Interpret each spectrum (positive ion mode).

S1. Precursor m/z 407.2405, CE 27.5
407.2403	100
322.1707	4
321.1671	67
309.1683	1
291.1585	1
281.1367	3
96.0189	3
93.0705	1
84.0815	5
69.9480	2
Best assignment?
Ion C21H36NaO6+, likely [M+Na]+ of C21H36O6; structure open.

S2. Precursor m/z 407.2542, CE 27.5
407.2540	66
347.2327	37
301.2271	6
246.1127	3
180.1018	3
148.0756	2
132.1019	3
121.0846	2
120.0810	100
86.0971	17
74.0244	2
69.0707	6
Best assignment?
Fragment formulas: 347.2327 C20H31N2O3+, 120.0810 C8H10N+. Ion C22H35N2O5+, likely [M+H]+ of C22H34N2O5; structure open. Class: Carboxylic acids and derivatives.

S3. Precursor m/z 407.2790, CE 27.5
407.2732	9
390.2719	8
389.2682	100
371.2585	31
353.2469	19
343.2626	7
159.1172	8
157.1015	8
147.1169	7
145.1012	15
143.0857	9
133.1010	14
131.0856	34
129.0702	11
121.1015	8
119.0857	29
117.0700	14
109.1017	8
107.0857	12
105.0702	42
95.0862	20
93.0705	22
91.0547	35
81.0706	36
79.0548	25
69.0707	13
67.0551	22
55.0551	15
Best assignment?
Main product ions: 371.2585 C24H35O3+, 131.0856 C10H11+, 119.0857 C9H11+, 105.0702 C8H9+, 91.0547 C7H7+, 81.0706 C6H9+. Ion C24H39O5+, likely [M+H]+ of C24H38O5; structure open.

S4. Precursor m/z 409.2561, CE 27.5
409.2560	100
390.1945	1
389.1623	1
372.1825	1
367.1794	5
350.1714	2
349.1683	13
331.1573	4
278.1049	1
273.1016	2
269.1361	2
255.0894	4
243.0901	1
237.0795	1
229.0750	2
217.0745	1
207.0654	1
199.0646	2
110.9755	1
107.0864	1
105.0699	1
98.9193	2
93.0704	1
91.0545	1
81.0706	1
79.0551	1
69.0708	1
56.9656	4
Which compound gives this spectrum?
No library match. No formula scored well. Low-mass fragments fit 105.0699 C8H9+, 93.0704 C7H9+, 91.0545 C7H7+.

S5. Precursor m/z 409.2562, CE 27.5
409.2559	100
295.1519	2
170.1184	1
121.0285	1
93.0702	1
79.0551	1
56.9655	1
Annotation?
Fragment formulas: 295.1519 C14H24NaO5+, 121.0285 C7H5O2+, 93.0702 C7H9+, 79.0551 C6H7+. Ion formula probably C21H38NaO6+.
Candidates for C21H38O6 [M+Na]+, with the chance of each: 3-methoxy Prostaglandin F1-alpha, CCCCCC(O)C=CC1C(O)CC(O)C1CCCCC(CC(=O)O)OC: 0.14 | not listed: 0.86

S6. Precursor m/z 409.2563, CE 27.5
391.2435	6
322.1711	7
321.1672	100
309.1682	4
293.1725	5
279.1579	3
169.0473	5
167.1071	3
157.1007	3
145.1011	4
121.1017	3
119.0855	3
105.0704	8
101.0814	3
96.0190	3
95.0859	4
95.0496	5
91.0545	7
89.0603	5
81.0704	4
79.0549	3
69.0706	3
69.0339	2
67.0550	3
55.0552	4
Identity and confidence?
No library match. No formula scored well. Low-mass fragments fit 105.0704 C8H9+, 95.0496 C6H7O+, 91.0545 C7H7+.

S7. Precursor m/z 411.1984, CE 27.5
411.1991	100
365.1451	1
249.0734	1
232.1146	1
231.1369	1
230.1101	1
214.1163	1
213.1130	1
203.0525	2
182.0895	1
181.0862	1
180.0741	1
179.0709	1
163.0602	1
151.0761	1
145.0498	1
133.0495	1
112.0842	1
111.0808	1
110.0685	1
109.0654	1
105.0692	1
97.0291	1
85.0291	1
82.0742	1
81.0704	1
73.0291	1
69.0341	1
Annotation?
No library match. No formula scored well. Low-mass fragments fit 111.0808 C7H11O+, 109.0654 C7H9O+, 97.0291 C5H5O2+, 85.0291 C4H5O2+, 81.0704 C6H9+.

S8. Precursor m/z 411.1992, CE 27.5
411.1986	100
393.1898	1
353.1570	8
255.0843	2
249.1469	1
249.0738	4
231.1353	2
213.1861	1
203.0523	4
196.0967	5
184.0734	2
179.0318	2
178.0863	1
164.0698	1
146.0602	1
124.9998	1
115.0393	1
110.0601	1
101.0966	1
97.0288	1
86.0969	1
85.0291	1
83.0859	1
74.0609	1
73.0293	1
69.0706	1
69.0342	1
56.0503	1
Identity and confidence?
Ion formula probably C19H32NaO8+.

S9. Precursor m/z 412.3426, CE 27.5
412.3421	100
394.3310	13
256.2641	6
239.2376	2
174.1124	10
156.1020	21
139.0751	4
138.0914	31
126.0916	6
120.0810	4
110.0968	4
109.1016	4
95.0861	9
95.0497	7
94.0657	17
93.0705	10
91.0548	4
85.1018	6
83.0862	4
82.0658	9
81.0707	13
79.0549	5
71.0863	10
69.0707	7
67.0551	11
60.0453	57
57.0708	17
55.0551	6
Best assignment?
Ion formula probably C24H46NO4+.

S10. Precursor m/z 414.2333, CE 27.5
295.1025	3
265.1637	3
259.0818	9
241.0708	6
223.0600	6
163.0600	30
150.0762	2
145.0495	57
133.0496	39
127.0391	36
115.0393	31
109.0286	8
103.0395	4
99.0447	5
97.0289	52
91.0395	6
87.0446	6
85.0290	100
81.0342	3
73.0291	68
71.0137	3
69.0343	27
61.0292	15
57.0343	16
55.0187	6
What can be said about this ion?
Fragments: 85.0290 C4H5O2+, 73.0291 C3H5O2+. Tentatively hexyl 6-O-pentopyranosylhexopyranoside, CCCCCCOC1OC(COC2OCC(O)C(O)C2O)C(O)C(O)C1O or a related isomer (C17H32O10, [M+NH4]+).
Candidates for C17H32O10 [M+NH4]+, with the chance of each: hexyl 6-O-pentopyranosylhexopyranoside, CCCCCCOC1OC(COC2OCC(O)C(O)C2O)C(O)C(O)C1O: 0.62 | 1-Hexanol arabinosylglucoside, CCCCCCOC1OC(COC2OC(CO)C(O)C2O)C(O)C(O)C1O: 0.03 | not listed: 0.35

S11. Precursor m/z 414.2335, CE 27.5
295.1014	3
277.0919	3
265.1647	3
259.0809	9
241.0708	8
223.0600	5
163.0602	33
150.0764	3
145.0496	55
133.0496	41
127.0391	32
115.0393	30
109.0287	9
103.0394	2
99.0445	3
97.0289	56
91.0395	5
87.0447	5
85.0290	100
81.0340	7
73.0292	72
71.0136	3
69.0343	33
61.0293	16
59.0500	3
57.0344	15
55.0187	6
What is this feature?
Fragments: 145.0496 C6H9O4+, 133.0496 C5H9O4+, 97.0289 C5H5O2+, 85.0290 C4H5O2+, 73.0292 C3H5O2+, 69.0343 C4H5O+. Tentatively hexyl 6-O-pentopyranosylhexopyranoside, CCCCCCOC1OC(COC2OCC(O)C(O)C2O)C(O)C(O)C1O or a related isomer (C17H32O10, [M+NH4]+).
Candidates for C17H32O10 [M+NH4]+, with the chance of each: hexyl 6-O-pentopyranosylhexopyranoside, CCCCCCOC1OC(COC2OCC(O)C(O)C2O)C(O)C(O)C1O: 0.42 | 1-Hexanol arabinosylglucoside, CCCCCCOC1OC(COC2OC(CO)C(O)C2O)C(O)C(O)C1O: 0.09 | not listed: 0.49

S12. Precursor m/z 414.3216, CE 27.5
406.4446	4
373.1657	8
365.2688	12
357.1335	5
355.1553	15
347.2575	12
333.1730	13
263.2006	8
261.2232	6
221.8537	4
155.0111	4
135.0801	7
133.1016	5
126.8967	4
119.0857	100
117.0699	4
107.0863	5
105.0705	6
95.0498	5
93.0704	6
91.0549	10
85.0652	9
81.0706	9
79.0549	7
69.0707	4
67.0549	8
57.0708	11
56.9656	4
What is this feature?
Fragments: 365.2688 C22H37O4+, 119.0857 C9H11+, 57.0708 C4H9+. Ion formula probably C23H44NO5+.

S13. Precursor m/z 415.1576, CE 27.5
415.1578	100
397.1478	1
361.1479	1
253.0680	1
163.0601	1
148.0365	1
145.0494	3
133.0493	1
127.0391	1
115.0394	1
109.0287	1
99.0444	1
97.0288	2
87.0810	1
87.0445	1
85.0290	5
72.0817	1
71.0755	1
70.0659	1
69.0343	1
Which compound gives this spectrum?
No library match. No formula scored well. Mass differences fit H2O to 397.1478. Low-mass fragments fit 127.0391 C6H7O3+, 115.0394 C5H7O3+, 97.0288 C5H5O2+, 87.0445 C4H7O2+, 85.0290 C4H5O2+.

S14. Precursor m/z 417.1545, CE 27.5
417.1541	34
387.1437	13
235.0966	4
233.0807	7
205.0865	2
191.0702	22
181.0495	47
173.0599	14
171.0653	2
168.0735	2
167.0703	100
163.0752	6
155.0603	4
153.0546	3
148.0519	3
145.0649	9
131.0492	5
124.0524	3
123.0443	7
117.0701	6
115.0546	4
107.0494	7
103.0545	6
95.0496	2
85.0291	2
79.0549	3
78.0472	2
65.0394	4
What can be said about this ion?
[M+H-H2O]+ of C22H26O9; best candidate, uncertain: Ciwujiatone, COc1cc(C(=O)C2COC(c3cc(OC)c(O)c(OC)c3)C2CO)cc(OC)c1O. Class: Furanoid lignans.
Candidates for C22H26O9 [M+H-H2O]+, with the chance of each: Ciwujiatone, COc1cc(C(=O)C2COC(c3cc(OC)c(O)c(OC)c3)C2CO)cc(OC)c1O: 0.57 | COc1cc(C2OCC3C2COC3(O)c2cc(OC)c(O)c(OC)c2)cc(OC)c1O (in silico): 0.03 | not listed: 0.40

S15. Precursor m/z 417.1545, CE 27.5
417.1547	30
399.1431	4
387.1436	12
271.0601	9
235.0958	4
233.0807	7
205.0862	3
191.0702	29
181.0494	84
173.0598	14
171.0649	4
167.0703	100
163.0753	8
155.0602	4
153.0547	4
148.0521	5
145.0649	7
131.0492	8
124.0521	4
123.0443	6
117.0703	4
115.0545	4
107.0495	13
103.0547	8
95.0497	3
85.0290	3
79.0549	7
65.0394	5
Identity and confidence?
Assigned ions: 191.0702 C11H11O3+, 181.0494 C9H9O4+, 173.0598 C11H9O2+, 167.0703 C9H11O3+. [M+H-H2O]+ of C22H26O9; best candidate, uncertain: Ciwujiatone, COc1cc(C(=O)C2COC(c3cc(OC)c(O)c(OC)c3)C2CO)cc(OC)c1O. Class: Furanoid lignans.
Candidates for C22H26O9 [M+H-H2O]+, with the chance of each: Ciwujiatone, COc1cc(C(=O)C2COC(c3cc(OC)c(O)c(OC)c3)C2CO)cc(OC)c1O: 0.56 | COc1cc(C2OCC3C2COC3(O)c2cc(OC)c(O)c(OC)c2)cc(OC)c1O (in silico): 0.03 | not listed: 0.41

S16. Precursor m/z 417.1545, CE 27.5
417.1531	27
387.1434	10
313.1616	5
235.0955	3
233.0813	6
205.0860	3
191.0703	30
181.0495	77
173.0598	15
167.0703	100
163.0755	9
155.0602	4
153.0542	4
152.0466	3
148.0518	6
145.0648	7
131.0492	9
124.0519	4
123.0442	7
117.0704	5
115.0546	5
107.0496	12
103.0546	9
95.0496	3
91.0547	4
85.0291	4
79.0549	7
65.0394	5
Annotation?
[M+H-H2O]+ of C22H26O9; best candidate, uncertain: Ciwujiatone, COc1cc(C(=O)C2COC(c3cc(OC)c(O)c(OC)c3)C2CO)cc(OC)c1O.
Candidates for C22H26O9 [M+H-H2O]+, with the chance of each: Ciwujiatone, COc1cc(C(=O)C2COC(c3cc(OC)c(O)c(OC)c3)C2CO)cc(OC)c1O: 0.56 | COc1cc(C2OCC3C2COC3(O)c2cc(OC)c(O)c(OC)c2)cc(OC)c1O (in silico): 0.03 | not listed: 0.41

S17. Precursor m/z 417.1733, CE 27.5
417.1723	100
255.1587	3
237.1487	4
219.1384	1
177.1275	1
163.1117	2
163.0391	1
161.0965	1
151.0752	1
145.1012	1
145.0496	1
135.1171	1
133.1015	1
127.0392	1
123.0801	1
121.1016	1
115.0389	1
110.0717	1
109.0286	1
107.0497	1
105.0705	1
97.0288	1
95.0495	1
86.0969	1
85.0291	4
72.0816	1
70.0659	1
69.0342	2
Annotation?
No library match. No formula scored well. Low-mass fragments fit 163.1117 C11H15O+, 145.0496 C6H9O4+, 97.0288 C5H5O2+, 95.0495 C6H7O+, 86.0969 C5H12N+. Often a marker: 86.0969 (leucine or isoleucine immonium); isomers are possible.

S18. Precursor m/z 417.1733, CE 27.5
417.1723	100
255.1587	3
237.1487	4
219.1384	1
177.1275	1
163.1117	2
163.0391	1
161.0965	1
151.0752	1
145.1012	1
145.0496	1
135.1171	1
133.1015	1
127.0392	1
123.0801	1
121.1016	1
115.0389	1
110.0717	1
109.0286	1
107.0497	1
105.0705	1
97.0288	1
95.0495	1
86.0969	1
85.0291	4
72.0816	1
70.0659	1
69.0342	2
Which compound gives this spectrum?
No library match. No formula scored well. Low-mass fragments fit 163.1117 C11H15O+, 145.0496 C6H9O4+, 97.0288 C5H5O2+, 95.0495 C6H7O+, 86.0969 C5H12N+. Often a marker: 86.0969 (leucine or isoleucine immonium); isomers are possible.

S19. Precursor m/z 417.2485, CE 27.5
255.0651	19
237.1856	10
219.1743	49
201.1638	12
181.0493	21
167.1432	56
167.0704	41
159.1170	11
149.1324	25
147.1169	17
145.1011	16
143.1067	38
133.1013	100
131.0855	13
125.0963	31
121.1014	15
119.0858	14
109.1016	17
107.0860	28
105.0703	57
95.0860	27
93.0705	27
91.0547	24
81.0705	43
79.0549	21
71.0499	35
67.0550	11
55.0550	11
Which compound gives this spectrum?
Fragment formulas: 219.1743 C15H23O+, 167.1432 C11H19O+, 167.0704 C9H11O3+, 133.1013 C10H13+, 105.0703 C8H9+, 81.0705 C6H9+. Ion C21H37O8+, likely [M+H]+ of C21H36O8; structure open.
